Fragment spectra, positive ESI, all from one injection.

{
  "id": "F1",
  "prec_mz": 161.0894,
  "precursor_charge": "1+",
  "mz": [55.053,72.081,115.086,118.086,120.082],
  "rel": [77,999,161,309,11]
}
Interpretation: Small ions: 55.053 C4H7+. RT = 103 s

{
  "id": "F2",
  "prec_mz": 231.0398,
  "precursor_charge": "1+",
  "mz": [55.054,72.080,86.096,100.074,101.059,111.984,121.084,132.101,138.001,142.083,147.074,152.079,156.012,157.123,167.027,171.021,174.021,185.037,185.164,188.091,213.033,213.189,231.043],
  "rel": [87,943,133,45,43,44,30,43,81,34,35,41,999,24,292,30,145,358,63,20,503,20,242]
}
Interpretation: Small ions: 55.054 C4H7+. RT = 116 s

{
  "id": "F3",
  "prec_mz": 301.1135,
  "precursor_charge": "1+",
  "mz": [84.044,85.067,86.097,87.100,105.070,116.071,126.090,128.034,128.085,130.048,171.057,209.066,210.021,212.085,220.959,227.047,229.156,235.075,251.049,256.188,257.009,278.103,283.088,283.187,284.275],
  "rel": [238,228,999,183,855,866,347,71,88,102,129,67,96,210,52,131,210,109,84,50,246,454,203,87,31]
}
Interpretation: Small ions: 128.034 C5H6NO3+, 116.071 C5H10NO2+, 86.097 C5H12N+, 84.044 C4H6NO+. RT = 131 s

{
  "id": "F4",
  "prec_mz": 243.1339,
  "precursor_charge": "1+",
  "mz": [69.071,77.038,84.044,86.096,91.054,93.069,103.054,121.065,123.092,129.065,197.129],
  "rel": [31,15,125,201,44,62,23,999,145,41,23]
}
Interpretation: Likely formula C11H18N2O4 ([M+H]+, ion C11H19N2O4+). Class: Carboxylic acids and derivatives. (p = 0.82). RT = 135 s.
Annotated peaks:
- 123.092 C7H11N2+
- 121.065 C8H9O+
- 93.069 C7H9+
- 91.054 C7H7+
- 86.096 C5H12N+
- 84.044 C4H6NO+

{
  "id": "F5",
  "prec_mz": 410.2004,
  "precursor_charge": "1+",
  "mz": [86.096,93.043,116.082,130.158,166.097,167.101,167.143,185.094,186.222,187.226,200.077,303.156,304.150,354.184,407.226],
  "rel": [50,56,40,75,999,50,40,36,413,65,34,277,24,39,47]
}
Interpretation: Small ions: 166.097 C8H12N3O+, 130.158 C8H20N+. RT = 161 s

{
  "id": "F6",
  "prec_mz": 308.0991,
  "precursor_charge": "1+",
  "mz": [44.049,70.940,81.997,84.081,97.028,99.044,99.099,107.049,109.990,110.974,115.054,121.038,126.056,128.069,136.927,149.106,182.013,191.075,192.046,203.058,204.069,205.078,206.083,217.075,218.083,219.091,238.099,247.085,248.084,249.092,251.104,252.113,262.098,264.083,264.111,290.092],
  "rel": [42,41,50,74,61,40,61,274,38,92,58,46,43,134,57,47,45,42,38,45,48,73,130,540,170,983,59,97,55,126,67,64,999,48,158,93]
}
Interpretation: Small ions: 115.054 C9H7+, 84.081 C5H10N+. RT = 167 s

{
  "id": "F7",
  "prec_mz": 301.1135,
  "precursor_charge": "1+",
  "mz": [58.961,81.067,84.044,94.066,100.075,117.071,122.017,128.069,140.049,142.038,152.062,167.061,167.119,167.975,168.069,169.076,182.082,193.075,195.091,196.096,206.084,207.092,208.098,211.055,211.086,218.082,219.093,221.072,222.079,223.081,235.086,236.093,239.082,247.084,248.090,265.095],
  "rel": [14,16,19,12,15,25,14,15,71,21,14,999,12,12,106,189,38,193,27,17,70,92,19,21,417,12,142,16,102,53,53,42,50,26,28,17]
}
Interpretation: Formula candidates: C17H15F2N2O+ (91% of fragment height). RT = 171 s

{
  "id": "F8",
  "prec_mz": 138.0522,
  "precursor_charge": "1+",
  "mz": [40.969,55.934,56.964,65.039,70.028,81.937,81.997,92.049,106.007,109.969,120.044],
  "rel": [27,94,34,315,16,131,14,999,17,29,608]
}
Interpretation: Unknown. RT = 193 s

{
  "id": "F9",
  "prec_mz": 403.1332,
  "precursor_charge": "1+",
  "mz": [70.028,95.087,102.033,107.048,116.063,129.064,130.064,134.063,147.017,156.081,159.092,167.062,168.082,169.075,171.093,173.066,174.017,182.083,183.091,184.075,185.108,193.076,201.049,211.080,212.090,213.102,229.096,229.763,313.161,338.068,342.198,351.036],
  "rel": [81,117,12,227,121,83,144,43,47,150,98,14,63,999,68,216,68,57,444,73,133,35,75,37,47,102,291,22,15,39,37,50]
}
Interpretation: Small ions: 156.081 C11H10N+, 70.028 C3H4NO+. RT = 224 s

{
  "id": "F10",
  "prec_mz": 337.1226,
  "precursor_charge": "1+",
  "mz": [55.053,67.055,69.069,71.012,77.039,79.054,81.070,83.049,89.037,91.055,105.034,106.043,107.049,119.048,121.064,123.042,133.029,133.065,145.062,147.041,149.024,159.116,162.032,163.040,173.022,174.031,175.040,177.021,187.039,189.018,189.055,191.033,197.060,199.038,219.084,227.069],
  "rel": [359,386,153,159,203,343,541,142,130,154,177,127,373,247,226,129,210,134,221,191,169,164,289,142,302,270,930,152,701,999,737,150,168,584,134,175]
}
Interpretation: Reads as metal adduct ion. (p = 0.54). RT = 237 s

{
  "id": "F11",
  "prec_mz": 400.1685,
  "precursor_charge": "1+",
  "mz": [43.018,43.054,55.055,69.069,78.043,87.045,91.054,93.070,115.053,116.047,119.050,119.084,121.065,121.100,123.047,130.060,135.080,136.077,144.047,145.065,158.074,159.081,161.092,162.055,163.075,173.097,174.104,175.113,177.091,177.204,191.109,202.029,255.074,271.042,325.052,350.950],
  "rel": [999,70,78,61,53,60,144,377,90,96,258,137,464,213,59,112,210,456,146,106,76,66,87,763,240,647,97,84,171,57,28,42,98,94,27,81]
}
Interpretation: Small ions: 161.092 C6H13N2O3+, 121.065 C8H9O+, 93.070 C7H9+, 91.054 C7H7+, 43.054 C3H7+, 43.018 C2H3O+. RT = 259 s

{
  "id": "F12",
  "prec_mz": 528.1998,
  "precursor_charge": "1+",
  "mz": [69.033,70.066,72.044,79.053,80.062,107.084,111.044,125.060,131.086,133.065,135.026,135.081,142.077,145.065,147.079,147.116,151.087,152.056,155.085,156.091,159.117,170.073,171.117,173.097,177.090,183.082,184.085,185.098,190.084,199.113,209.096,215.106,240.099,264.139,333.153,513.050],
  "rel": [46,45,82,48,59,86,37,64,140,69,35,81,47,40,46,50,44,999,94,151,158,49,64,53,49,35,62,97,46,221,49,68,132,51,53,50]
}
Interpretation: Best ion formula, uncertain: C31H30NO7+. RT = 271 s

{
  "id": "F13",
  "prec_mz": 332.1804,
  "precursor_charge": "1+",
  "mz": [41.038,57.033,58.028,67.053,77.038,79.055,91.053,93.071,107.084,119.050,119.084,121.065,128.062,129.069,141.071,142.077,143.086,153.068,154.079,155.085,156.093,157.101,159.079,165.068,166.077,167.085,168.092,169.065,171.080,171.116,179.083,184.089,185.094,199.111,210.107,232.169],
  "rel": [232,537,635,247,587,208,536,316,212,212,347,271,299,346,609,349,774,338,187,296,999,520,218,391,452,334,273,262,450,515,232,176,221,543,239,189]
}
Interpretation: Formula candidates: C14H26N3O6+ (91% of fragment height). Small ions: 171.116 C13H15+, 157.101 C12H13+, 155.085 C12H11+, 143.086 C11H11+, 141.071 C11H9+, 129.069 C10H9+, 93.071 C7H9+, 79.055 C6H7+, 77.038 C6H5+, 58.028 C2H4NO+, 57.033 C3H5O+, 41.038 C3H5+. RT = 297 s

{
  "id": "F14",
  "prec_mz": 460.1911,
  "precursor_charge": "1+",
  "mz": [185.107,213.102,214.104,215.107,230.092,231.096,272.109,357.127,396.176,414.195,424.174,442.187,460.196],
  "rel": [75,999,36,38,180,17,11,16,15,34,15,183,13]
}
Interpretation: Formula candidates: C19H30N3O10+ (78% of fragment height). RT = 315 s

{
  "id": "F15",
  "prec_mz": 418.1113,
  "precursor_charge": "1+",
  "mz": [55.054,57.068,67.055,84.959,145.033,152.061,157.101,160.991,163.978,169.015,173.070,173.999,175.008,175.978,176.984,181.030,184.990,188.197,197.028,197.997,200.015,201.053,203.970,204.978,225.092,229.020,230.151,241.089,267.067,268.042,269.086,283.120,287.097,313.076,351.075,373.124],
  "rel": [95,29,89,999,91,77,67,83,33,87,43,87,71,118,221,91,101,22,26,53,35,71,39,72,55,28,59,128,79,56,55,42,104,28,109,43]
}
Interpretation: Small ions: 157.101 C12H13+, 67.055 C5H7+, 55.054 C4H7+. RT = 378 s

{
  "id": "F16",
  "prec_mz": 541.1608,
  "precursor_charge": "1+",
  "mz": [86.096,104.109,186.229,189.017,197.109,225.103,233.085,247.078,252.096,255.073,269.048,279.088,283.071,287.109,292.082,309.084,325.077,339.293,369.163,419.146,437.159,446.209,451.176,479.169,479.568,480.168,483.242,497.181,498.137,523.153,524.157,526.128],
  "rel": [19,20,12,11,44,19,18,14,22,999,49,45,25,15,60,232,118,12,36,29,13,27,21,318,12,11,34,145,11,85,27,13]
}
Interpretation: Formula candidates: C29H26N4O5P+ (94% of fragment height). RT = 412 s

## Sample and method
Organism or sample type: Penicillium atrosanguineum
Instrument: 6545 Q-TOF LC/MS
Preparation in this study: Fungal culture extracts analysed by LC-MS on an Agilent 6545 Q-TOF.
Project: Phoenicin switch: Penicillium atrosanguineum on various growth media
